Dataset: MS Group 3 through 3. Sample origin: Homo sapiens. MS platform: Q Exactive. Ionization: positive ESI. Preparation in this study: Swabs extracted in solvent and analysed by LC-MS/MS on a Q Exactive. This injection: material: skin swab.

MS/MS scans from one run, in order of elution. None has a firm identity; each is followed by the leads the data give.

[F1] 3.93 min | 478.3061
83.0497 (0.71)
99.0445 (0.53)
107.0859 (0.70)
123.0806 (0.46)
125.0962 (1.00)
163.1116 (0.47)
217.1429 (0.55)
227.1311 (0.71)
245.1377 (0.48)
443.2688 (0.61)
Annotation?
Ranked ion formulas (unconfirmed): C29H40N3O3+ (score 0.49, explains 95%). Neutral losses: H2O + NH3 to 443.2688. Small ions: 107.0859 C8H11+, 99.0445 C5H7O2+, 83.0497 C5H7O+.

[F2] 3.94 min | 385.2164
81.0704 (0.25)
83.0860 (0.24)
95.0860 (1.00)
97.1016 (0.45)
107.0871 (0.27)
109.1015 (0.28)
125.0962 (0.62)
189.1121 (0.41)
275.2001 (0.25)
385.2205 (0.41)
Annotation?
Small ions: 109.1015 C8H13+, 97.1016 C7H13+, 95.0860 C7H11+, 83.0860 C6H11+, 81.0704 C6H9+.

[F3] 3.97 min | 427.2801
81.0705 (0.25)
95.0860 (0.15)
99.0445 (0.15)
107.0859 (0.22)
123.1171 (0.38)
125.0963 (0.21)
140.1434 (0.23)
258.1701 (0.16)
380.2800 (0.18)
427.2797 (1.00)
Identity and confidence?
Ranked ion formulas (unconfirmed): C22H39N2O6+ (score 0.67, explains 96%). The first would be C22H38N2O6 as [M+H]+. Under C22H39N2O6+: fragment formulas: 258.1701 C13H24NO4+, 140.1434 C9H18N+, 123.1171 C9H15+, 107.0859 C8H11+, 99.0445 C5H7O2+, 95.0860 C7H11+, 81.0705 C6H9+.

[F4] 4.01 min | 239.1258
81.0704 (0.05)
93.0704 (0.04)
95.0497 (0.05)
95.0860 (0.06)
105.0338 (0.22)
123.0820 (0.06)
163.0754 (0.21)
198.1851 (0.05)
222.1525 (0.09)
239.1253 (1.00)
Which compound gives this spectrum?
Composition C11H20NaO4+; not identified further. Another ion of the same compound would help confirm this.

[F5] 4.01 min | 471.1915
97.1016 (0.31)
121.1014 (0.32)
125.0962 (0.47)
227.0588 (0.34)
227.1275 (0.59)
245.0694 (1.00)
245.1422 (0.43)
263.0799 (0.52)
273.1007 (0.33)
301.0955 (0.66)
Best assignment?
Ranked ion formulas (unconfirmed): C28H27N2O5+ (score 0.41, explains 93%). Small ions: 97.1016 C7H13+.

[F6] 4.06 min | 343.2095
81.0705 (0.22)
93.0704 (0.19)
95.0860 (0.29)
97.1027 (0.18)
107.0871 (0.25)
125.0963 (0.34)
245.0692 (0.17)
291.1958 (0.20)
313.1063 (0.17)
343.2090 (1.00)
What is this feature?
Small ions: 95.0860 C7H11+, 93.0704 C7H9+, 81.0705 C6H9+.

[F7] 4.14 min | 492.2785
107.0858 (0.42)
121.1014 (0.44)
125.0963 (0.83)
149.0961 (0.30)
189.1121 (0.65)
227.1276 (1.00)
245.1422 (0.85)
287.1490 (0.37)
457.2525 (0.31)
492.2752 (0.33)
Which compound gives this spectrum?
Small ions: 149.0961 C10H13O+, 107.0858 C8H11+.

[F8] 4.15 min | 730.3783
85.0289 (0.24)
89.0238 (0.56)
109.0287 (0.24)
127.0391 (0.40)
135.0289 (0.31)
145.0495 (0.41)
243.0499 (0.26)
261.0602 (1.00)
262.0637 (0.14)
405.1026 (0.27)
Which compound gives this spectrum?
Ranked ion formulas (unconfirmed): C39H56NO12+ (score 0.24, explains 91%). Small ions: 127.0391 C6H7O3+, 109.0287 C6H5O2+, 89.0238 C3H5O3+, 85.0289 C4H5O2+.

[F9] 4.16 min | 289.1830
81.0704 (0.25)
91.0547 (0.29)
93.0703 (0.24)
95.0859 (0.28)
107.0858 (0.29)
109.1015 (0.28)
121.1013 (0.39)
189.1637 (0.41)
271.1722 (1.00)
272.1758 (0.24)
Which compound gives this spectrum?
Ranked ion formulas (unconfirmed): C15H29O3S+ (score 0.75, explains 89%). Under C15H29O3S+: assigned ions: 271.1722 C15H27O2S+, 189.1637 C14H21+, 109.1015 C8H13+, 107.0858 C8H11+, 95.0859 C7H11+, 93.0703 C7H9+, 91.0547 C7H7+, 81.0704 C6H9+. Neutral losses: H2O to 271.1722.

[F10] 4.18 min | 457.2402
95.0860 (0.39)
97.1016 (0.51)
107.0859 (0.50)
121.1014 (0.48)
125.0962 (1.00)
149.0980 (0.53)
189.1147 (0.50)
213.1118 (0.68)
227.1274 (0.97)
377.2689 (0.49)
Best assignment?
Best ion formula, uncertain: C21H38NaO9+. Another ion of the same compound would help confirm this.
Peak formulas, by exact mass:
- 95.0860 = C7H11+
- 97.1016 = C7H13+
- 107.0859 = C8H11+
- 213.1118 = C11H17O4+
- 227.1274 = C12H19O4+

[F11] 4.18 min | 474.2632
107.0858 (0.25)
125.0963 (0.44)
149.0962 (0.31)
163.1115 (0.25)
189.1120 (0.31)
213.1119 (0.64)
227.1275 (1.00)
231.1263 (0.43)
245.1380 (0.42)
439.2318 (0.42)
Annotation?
Ranked ion formulas (unconfirmed): C22H40N3O6S+ (score 0.13, explains 86%). Small ions: 149.0962 C10H13O+, 107.0858 C8H11+.

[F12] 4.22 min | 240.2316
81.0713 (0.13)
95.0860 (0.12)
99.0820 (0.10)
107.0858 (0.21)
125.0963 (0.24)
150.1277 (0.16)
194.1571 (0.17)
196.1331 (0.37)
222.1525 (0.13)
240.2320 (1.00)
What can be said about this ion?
Best ion formula, uncertain: C15H30NO+. This spectrum alone may not be enough to confirm it.

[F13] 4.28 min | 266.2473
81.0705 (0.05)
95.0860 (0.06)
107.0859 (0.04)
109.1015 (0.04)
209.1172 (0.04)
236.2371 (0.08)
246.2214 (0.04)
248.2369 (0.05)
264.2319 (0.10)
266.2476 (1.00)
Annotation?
Composition C17H32NO+; not identified further.

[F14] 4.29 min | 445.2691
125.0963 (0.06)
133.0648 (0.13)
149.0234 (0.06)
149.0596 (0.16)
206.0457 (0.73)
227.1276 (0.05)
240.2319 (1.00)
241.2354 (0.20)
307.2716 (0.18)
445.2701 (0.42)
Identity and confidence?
[M+Na]+ of C20H42N2O5S; probably CCCCCCCCCCCC(=O)NCCC[N+](C)(C)CC(O)CS(=O)(=O)[O-] or a near isomer.
Possible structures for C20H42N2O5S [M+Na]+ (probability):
- CCCCCCCCCCCC(=O)NCCC[N+](C)(C)CC(O)CS(=O)(=O)[O-] 72%
- other 28%
Peak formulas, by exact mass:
- 133.0648 = C9H9O+
- 149.0234 = C8H5O3+
- 149.0596 = C9H9O2+
- 227.1276 = C12H19O4+
- 240.2319 = C15H30NO+
- 307.2716 = C17H36N2NaO+ (loss of C3H6O4S)
- 445.2701 = precursor

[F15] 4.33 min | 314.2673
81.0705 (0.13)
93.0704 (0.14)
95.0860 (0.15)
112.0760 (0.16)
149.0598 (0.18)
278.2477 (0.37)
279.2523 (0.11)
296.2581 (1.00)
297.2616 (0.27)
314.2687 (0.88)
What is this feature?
Ion C18H36NO3+, likely [M+H]+ of C18H35NO3; structure open.
Peak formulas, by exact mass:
- 81.0705 = C6H9+
- 93.0704 = C7H9+
- 95.0860 = C7H11+
- 112.0760 = C6H10NO+
- 278.2477 = C18H32NO+ (loss of 2 H2O)
- 296.2581 = C18H34NO2+ (loss of H2O)
- 314.2687 = precursor
